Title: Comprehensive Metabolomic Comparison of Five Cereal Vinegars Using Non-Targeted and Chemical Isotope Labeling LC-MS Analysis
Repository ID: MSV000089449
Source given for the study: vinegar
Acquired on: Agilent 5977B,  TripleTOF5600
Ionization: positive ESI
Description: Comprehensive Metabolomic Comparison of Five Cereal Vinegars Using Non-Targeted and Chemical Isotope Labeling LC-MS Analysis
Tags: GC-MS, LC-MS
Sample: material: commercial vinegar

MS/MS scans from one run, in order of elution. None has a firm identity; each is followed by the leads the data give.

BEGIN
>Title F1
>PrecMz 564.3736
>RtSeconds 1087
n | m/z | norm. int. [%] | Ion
1 | 121.102 | 3 | C9H13+
2 | 236.202 | 6 | C15H26NO+
3 | 272.219 | 8 | 
4 | 301.157 | 4 | C22H21O+
5 | 334.297 | 7 | C18H40NO4+
6 | 334.323 | 5 | 
7 | 352.305 | 5 | 
8 | 352.326 | 17 | 
9 | 370.319 | 4 | 
10 | 370.332 | 6 | C22H44NO3+
11 | 388.342 | 5 | C22H46NO4+
12 | 447.202 | 5 | 
13 | 528.342 | 14 | 
14 | 546.364 | 36 | C28H52NO9+ loss of H2O
15 | 564.377 | 100 | C28H54NO10+ (precursor)
END
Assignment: Tentative composition C28H54NO10+.
Chance of each structure for C28H53NO10 [M+H]+: CCCCC(C)C(O)C(CC(C)CC(O)CCCCC(O)CC(O)C(C)N)OC(=O)CC(CC(=O)O)C(=O)O (0.17) | CCCCC(C)C(O)C(CC(C)CC(O)CCCCCC(O)C(O)C(C)N)OC(=O)CC(CC(=O)O)C(=O)O (0.14) | CCCCC(C)C(OC(=O)CC(CC(=O)O)C(=O)O)C(O)CC(C)CC(O)CCCCC(O)CC(O)C(C)N (0.11) | none of these (0.58)

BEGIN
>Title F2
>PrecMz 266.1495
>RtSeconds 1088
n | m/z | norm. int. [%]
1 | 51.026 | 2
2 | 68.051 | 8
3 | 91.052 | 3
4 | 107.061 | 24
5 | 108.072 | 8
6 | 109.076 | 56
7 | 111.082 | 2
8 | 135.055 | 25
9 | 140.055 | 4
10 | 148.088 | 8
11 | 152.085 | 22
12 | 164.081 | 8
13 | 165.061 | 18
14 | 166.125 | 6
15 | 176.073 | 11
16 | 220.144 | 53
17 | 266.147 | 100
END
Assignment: Losses from the precursor: CH2O2 to 220.144. Tentative formulas, best first: C13H20N3O3+, score 0.93. The first would be C13H19N3O3 as [M+H]+. If C13H20N3O3+: fragment formulas: 220.144 C12H18N3O+, 164.081 C8H10N3O+, 135.055 C7H7N2O+, 109.076 C6H9N2+, 107.061 C6H7N2+.

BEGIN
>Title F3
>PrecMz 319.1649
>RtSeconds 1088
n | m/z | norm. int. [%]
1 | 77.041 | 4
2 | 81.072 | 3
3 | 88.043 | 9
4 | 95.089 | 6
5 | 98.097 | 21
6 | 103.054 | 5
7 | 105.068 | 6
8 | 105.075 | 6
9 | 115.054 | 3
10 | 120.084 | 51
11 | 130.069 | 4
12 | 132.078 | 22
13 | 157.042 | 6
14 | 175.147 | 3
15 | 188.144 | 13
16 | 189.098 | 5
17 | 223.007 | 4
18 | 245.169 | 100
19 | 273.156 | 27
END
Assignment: Tentative composition C17H23N2O4+. This spectrum alone may not be enough to confirm it. Much of the strong signal is not assigned to this ion.

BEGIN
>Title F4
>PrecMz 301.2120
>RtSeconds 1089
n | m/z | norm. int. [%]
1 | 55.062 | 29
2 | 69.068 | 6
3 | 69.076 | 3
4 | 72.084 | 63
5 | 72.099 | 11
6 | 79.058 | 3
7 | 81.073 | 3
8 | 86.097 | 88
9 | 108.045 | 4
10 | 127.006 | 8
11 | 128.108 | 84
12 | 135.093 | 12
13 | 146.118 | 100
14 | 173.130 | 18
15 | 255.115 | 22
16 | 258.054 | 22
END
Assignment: Low-mass fragments fit 128.108 C7H14NO+, 86.097 C5H12N+. Possible markers: 86.097 (leucine or isoleucine immonium). Tentative formulas, best first: C15H29N2O4+, score 0.33.

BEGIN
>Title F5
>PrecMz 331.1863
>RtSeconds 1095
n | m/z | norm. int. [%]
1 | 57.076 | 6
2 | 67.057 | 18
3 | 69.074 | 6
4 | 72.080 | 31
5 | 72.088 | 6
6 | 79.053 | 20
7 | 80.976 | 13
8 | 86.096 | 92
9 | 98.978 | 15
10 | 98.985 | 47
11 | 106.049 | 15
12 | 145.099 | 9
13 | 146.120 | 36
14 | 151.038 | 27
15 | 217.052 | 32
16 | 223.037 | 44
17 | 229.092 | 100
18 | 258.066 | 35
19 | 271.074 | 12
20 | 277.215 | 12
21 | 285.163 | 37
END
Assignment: Low-mass fragments fit 106.049 C3H8NO3+, 86.096 C5H12N+. Possible markers: 86.096 (leucine or isoleucine immonium).

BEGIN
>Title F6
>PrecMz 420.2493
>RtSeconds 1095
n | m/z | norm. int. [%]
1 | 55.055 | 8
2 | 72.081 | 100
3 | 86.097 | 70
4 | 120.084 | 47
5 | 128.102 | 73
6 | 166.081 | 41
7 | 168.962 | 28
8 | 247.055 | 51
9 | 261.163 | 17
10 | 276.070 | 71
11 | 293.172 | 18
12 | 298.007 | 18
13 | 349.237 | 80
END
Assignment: Low-mass fragments fit 86.097 C5H12N+, 72.081 C4H10N+, 55.055 C4H7+. Possible markers: 86.097 (leucine or isoleucine immonium).

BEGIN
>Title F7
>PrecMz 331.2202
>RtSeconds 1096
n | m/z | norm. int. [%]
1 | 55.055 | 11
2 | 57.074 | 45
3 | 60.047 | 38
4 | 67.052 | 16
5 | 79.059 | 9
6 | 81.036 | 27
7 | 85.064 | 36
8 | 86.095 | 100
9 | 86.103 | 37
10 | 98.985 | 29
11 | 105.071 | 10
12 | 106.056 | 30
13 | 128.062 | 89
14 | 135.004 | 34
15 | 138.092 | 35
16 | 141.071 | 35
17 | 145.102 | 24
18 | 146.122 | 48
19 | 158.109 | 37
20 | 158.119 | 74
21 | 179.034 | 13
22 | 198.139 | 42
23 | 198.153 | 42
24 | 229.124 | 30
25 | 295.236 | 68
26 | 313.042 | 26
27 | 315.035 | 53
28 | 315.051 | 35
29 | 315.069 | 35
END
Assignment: Low-mass fragments fit 145.102 C11H13+, 55.055 C4H7+.

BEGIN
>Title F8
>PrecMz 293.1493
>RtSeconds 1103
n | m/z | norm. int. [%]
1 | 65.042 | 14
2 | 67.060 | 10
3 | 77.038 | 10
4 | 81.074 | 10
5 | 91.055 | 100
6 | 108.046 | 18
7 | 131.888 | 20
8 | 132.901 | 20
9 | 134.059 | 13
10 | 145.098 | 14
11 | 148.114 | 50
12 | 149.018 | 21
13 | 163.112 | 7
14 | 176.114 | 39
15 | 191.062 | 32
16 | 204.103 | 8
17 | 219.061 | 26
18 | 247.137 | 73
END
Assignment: Low-mass fragments fit 91.055 C7H7+, 77.038 C6H5+. Possible markers: 91.055 (benzyl or tropylium).

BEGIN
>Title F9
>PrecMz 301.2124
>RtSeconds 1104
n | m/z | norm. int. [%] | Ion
1 | 55.057 | 11 | 
2 | 67.060 | 3 | 
3 | 69.072 | 14 | 
4 | 72.082 | 82 | C4H10N+
5 | 77.039 | 1 | 
6 | 85.066 | 2 | 
7 | 86.097 | 100 | C5H12N+
8 | 114.090 | 59 | 
9 | 125.096 | 1 | 
10 | 127.007 | 5 | 
11 | 142.089 | 6 | 
12 | 160.135 | 67 | 
13 | 160.156 | 3 | 
14 | 169.063 | 2 | 
15 | 255.113 | 8 | 
END
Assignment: Tentative composition C15H29N2O4+. A better scan would help confirm this.

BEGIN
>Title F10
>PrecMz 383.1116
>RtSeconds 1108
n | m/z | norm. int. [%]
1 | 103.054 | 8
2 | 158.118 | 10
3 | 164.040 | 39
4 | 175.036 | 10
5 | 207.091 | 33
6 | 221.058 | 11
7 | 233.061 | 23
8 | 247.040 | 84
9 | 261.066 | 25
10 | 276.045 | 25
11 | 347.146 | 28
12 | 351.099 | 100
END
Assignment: Losses from the precursor: C6H10O5 to 221.058. Low-mass fragments fit 158.118 C8H16NO2+, 103.054 C8H7+.

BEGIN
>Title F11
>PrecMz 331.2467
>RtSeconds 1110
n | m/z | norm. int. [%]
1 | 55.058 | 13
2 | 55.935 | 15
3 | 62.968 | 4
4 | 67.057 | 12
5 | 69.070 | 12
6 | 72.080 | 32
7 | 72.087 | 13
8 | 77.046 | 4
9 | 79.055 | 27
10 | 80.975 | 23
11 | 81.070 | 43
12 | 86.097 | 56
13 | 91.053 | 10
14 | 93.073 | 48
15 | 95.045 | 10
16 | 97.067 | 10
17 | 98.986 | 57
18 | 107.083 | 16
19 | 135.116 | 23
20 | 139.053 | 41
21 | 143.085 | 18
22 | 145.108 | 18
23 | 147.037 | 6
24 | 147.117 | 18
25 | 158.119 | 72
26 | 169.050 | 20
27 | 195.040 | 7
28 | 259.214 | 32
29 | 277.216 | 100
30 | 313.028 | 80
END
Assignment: Losses from the precursor: 3 H2O to 277.216. Low-mass fragments fit 147.117 C11H15+, 145.108 C5H13N4O+, 135.116 C10H15+, 86.097 C5H12N+, 81.070 C6H9+, 79.055 C6H7+, 69.070 C5H9+. Possible markers: 86.097 (leucine or isoleucine immonium).

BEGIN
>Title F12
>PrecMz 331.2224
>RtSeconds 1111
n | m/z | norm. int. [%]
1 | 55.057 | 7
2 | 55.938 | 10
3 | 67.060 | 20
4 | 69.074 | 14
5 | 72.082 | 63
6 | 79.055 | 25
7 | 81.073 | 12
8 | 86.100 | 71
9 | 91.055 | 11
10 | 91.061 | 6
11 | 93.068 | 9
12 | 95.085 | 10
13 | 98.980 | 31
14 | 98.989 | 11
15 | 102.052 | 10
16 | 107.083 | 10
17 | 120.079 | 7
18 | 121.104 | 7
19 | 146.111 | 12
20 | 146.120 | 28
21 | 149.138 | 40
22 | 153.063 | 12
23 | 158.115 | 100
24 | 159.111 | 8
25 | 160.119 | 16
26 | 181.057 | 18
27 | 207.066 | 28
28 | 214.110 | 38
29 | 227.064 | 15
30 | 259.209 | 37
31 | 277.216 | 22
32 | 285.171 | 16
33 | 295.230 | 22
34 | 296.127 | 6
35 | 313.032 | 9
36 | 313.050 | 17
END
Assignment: Low-mass fragments fit 91.055 C7H7+, 79.055 C6H7+.

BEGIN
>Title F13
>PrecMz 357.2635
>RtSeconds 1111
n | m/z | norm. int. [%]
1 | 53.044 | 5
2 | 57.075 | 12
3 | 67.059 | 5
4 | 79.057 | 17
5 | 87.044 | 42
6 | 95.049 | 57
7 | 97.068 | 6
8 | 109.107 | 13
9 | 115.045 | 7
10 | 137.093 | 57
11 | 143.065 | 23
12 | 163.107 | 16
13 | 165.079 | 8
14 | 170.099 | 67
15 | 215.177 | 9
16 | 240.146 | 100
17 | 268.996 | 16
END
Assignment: Low-mass fragments fit 87.044 C4H7O2+.

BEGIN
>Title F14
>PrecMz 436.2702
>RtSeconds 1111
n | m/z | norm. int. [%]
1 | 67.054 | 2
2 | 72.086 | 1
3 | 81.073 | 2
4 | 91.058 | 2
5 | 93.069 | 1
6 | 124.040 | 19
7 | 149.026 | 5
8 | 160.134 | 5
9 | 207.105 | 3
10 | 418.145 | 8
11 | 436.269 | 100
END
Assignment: Low-mass fragments fit 160.134 C8H18NO2+, 124.040 C6H6NO2+, 93.069 C7H9+, 67.054 C5H7+.

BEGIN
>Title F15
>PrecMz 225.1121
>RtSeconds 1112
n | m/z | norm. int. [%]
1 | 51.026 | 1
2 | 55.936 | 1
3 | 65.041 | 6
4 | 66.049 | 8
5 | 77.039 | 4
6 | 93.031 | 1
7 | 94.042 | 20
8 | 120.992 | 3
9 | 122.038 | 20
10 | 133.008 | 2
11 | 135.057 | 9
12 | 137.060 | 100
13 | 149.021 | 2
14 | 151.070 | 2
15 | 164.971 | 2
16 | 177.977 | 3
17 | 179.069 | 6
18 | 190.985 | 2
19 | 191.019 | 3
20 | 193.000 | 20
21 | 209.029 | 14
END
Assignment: Tentative formulas, best first: C12H17O4+, score 0.71. The first would be C12H16O4 as [M+H]+.

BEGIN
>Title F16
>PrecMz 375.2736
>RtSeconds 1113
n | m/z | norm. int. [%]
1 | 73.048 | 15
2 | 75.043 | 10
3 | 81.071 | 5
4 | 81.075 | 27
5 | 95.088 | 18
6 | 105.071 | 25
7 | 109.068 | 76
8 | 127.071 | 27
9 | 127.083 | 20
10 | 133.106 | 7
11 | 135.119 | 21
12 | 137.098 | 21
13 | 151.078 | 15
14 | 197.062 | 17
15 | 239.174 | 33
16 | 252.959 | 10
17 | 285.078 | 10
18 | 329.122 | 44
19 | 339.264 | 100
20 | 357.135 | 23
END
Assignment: Tentative composition C20H39O6+. A better scan would help confirm this. Much of the strong signal is not assigned to this ion.
